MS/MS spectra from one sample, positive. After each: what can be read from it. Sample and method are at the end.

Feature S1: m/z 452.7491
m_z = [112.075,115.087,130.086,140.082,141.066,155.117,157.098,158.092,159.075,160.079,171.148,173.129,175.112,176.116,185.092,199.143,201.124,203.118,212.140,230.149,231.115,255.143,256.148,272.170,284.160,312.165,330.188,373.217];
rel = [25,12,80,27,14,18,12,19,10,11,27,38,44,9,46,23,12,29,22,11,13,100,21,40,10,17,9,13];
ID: Low-mass fragments fit 159.075 C6H11N2O3+, 115.087 C5H11N2O+. It comes off at 2.7 min.

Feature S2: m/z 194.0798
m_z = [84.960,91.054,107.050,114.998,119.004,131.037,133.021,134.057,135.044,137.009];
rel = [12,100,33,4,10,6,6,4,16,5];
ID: Best ion formula, uncertain: C10H12NO3+. The call may need more than this one scan. (p = 0.54). It comes off at 1.8 min.
Peaks:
  91.054: C7H7+
  135.044: C8H7O2+ loss of C2H5NO

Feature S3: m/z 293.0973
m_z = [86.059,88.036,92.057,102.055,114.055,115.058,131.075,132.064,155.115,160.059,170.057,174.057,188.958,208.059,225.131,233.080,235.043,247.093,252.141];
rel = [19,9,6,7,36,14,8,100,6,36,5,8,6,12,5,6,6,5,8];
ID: The ion is C10H17N2O8+. This scan alone may not settle the call. It comes off at 0.9 min.

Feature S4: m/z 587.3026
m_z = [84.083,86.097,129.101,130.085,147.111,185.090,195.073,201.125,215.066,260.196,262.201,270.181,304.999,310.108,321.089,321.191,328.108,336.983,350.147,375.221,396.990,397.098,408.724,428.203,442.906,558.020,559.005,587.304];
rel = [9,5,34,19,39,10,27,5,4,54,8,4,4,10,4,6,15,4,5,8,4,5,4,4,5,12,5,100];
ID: Low-mass fragments fit 147.111 C6H15N2O2+. It comes off at 0.9 min.

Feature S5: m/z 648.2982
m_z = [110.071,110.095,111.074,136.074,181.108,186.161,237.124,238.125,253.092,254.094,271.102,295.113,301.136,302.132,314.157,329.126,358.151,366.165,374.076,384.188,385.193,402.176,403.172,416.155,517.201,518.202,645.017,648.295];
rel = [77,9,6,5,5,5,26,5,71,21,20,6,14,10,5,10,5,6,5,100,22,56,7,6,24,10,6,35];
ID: Ion C29H42N7O10+, likely [M+H]+ of C29H41N7O10; structure open. (p = 0.85). It comes off at 2.0 min.
Peaks:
  110.071: C5H8N3+
  110.095: C7H12N+
  181.108: C8H13N4O+
  237.124: C15H15N3+•
  329.126: C21H17N2O2+
  358.151: C17H20N5O4+
  517.201: C23H29N6O8+
  648.295: C29H42N7O10+ precursor

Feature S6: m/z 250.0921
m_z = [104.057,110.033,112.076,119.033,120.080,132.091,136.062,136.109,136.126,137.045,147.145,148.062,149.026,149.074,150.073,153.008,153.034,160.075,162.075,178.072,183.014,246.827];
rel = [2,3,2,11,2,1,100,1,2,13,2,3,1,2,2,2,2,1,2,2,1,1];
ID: Ion C10H12N5O3+, likely [M+H]+ of C10H11N5O3; structure open. (p = 0.83). It comes off at 0.5 min.
Possible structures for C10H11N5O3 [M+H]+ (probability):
  Nc1ncnc2c1ncn2C1OC(CO)C=C1O 0.10
  Nc1ncnc2c1ncn2C1C=C(O)C(CO)O1 (in silico) 0.06
  Nc1ncnc2c1ncn2C1OC(CO)C2OC21 0.03
  not listed 0.81
Peaks:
  136.062: C5H6N5+
  137.045: C5H5N4O+

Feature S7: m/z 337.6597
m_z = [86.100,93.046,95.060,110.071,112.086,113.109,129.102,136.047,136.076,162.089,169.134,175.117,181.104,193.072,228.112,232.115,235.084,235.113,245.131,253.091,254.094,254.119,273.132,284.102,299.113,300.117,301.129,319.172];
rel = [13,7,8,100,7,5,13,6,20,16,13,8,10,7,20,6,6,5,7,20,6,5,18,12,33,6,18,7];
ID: Low-mass fragments fit 129.102 C6H13N2O+, 112.086 C5H10N3+, 95.060 C5H7N2+. It comes off at 2.9 min.

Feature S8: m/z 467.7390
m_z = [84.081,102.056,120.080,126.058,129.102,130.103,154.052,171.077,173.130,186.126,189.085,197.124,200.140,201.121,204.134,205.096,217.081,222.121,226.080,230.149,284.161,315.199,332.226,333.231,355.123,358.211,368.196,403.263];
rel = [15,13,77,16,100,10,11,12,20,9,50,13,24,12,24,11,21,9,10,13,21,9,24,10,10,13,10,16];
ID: Low-mass fragments fit 129.102 C6H13N2O+, 120.080 C8H10N+, 84.081 C5H10N+. Possible markers: 120.080 (phenylalanine immonium), 84.081 (lysine or pipecolate immonium). It comes off at 2.8 min.

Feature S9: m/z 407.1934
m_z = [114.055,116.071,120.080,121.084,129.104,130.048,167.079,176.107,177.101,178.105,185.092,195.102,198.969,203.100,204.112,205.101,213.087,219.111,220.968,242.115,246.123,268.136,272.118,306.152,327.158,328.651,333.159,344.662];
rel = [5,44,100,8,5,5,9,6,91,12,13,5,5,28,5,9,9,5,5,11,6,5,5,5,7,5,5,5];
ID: Best ion formula, uncertain: C19H27N4O6+. This scan alone may not settle the call. (p = 0.72). It comes off at 2.4 min.
Possible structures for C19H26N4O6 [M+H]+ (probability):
  NCC(=O)NC(Cc1ccccc1)C(=O)NC(CO)C(=O)N1CCCC1C(=O)O 0.22
  NC(Cc1ccccc1)C(=O)NCC(=O)NC(CO)C(=O)N1CCCC1C(=O)O (in silico) 0.03
  not listed 0.75
Peaks:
  114.055: C5H8NO2+
  116.071: C5H10NO2+
  120.080: C8H10N+
  176.107: C11H14NO+
  177.101: C10H13N2O+
  185.092: C8H13N2O3+
  204.112: C11H14N3O+
  205.101: C16H13+
  213.087: C9H13N2O4+
  219.111: C12H15N2O2+
  246.123: C13H16N3O2+
  272.118: C18H14N3+

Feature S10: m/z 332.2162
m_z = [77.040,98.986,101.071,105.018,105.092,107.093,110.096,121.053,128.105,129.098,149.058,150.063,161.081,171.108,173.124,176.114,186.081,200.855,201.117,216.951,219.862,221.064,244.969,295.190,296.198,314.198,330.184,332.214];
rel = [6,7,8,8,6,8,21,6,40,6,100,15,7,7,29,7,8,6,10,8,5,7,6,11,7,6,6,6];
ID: Best ion formula, uncertain: C15H30N3O5+. The call may need more than this one scan. (p = 0.55). It comes off at 2.1 min.
Peaks:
  101.071: C4H9N2O+
  105.018: C3H5O4+
  110.096: C7H12N+
  149.058: C9H9O2+
  332.214: C15H30N3O5+ precursor

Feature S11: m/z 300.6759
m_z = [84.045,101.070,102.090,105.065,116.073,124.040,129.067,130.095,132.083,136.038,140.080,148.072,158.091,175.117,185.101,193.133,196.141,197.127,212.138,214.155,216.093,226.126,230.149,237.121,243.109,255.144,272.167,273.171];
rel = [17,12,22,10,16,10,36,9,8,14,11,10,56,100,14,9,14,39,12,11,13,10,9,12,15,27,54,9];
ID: Low-mass fragments fit 84.045 C4H6NO+. Possible markers: 84.045 (glutamate or glutamine fragment). It comes off at 0.7 min.

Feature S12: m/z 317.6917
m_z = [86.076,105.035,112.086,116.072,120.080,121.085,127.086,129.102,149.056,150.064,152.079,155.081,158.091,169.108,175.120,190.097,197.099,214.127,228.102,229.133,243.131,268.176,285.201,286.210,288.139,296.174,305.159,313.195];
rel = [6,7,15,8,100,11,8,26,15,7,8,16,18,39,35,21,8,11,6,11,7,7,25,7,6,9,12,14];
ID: Unassigned. It comes off at 2.6 min.

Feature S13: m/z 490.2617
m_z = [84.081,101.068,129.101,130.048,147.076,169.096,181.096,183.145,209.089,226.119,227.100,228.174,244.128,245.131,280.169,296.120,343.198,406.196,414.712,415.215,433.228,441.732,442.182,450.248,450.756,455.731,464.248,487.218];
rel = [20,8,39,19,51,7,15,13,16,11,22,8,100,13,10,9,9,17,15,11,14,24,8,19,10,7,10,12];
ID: Low-mass fragments fit 147.076 C5H11N2O3+, 84.081 C5H10N+. Possible markers: 84.081 (lysine or pipecolate immonium). It comes off at 2.5 min.

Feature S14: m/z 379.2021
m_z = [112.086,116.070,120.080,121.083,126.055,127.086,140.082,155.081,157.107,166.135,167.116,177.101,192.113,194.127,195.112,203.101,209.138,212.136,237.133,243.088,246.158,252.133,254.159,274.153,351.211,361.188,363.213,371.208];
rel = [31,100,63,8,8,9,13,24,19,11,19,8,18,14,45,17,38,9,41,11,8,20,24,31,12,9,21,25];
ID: Low-mass fragments fit 157.107 C6H13N4O+, 126.055 C6H8NO2+, 120.080 C8H10N+, 116.070 C5H10NO2+. Possible markers: 120.080 (phenylalanine immonium). It comes off at 2.8 min.

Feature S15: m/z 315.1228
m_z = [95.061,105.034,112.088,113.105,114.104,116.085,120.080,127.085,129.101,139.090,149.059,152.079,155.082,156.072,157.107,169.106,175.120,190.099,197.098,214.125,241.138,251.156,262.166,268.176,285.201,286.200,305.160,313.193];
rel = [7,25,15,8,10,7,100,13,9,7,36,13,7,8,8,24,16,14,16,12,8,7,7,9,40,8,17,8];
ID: Low-mass fragments fit 157.107 C6H13N4O+, 120.080 C8H10N+, 95.061 C5H7N2+. Possible markers: 120.080 (phenylalanine immonium). It comes off at 2.7 min.

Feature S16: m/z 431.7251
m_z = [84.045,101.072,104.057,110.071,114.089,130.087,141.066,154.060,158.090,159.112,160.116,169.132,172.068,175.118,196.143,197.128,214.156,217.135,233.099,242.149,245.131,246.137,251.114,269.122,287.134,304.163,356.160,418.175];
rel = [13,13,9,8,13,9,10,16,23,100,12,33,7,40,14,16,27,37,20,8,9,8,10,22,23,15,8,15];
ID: Low-mass fragments fit 154.060 C6H8N3O2+, 101.072 C4H9N2O+, 84.045 C4H6NO+. It comes off at 2.8 min.

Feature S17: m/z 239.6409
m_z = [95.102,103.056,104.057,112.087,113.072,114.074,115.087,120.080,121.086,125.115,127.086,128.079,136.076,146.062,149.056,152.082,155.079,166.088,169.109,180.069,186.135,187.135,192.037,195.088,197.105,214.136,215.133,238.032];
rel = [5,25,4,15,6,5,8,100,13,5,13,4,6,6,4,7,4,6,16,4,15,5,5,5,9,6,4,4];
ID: No confident match or formula. It comes off at 2.5 min.

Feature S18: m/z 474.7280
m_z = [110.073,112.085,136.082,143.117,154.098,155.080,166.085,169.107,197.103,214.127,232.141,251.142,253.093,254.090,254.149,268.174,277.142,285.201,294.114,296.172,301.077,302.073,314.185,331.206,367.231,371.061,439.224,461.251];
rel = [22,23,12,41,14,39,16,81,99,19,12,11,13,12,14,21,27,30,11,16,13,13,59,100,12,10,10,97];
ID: Low-mass fragments fit 169.107 C7H13N4O+. It comes off at 2.5 min.

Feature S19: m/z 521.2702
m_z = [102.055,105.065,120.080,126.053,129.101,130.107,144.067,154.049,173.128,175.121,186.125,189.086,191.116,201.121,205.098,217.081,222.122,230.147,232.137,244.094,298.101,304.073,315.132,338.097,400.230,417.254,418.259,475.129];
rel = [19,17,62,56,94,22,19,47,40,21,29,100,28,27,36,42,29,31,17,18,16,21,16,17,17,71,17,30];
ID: Low-mass fragments fit 120.080 C8H10N+, 105.065 C3H9N2O2+, 102.055 C4H8NO2+. Possible markers: 120.080 (phenylalanine immonium). It comes off at 2.9 min.

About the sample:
Organism: Mus musculus
MS platform: impact
Extract: methanol-water (1:1)
Material: caecum tissue
Method: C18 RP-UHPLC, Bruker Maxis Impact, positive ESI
Health: colorectal cancer
Study: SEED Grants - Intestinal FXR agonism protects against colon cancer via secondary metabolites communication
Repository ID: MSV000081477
